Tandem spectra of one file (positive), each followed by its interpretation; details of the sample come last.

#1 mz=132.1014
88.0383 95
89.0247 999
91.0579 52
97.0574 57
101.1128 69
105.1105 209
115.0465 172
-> Best ion formula, uncertain: C6H14NO2+. A better scan would help confirm this. Much of the strong signal is not assigned to this ion. tR 292 s.

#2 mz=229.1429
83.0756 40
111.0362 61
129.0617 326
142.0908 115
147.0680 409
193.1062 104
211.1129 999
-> Best ion formula, uncertain: C12H21O4+. A better scan would help confirm this. Much of the strong signal is not assigned to this ion. tR 294 s.

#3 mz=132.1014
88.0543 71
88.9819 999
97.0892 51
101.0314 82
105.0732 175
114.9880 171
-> Best ion formula, uncertain: C6H14NO2+. Much of the strong signal is not assigned to this ion. tR 293 s.

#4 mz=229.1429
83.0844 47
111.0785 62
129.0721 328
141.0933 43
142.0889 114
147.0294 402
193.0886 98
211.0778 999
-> Ion formula C12H21O4+; adduct and structure open. A better scan would help confirm this. Much of the strong signal is not assigned to this ion. tR 293 s.

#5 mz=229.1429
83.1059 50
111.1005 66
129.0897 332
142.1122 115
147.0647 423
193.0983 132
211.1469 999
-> Best ion formula, uncertain: C12H21O4+. A better scan would help confirm this. Much of the strong signal is not assigned to this ion. tR 296 s.

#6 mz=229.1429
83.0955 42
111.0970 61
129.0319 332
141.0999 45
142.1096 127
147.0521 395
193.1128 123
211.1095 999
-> Best ion formula, uncertain: C12H21O4+. A better scan would help confirm this. Much of the strong signal is not assigned to this ion. tR 292 s.

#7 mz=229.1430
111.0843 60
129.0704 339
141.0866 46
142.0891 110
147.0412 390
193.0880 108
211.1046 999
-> Best ion formula, uncertain: C12H21O4+. A better scan would help confirm this. Much of the strong signal is not assigned to this ion. tR 295 s.

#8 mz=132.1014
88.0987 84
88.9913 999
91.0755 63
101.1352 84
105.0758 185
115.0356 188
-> Best ion formula, uncertain: C6H14NO2+. A better scan would help confirm this. Much of the strong signal is not assigned to this ion. tR 294 s.

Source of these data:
Source: Homo sapiens
Acquired on: LTQ Orbitrap Velos (Thermo Scientific)
Preparation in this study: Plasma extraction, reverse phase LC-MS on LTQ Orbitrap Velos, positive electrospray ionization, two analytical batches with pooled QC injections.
Run details: material: maternal plasma
Title: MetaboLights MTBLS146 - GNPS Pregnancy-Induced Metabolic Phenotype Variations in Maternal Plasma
